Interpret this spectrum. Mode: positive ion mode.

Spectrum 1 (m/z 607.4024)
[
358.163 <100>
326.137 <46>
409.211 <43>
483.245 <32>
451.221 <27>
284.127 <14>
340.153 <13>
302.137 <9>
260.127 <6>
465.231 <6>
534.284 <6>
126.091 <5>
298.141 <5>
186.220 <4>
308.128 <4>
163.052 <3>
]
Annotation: Composition C29H60NaO11+; not identified further. This ion alone may not settle the call. tR 7.9 min.

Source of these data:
Source given for the study: environmental samples
Instrument: LTQ Orbitrap Elite
Site: Tijuana River
Material: seawater or river water
Setting: river water (Tijuana River)
Extract: PPL solid-phase extraction
Method: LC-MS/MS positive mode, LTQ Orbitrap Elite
Latitude and longitude as deposited: 32.55 N, 117.08 W
Title: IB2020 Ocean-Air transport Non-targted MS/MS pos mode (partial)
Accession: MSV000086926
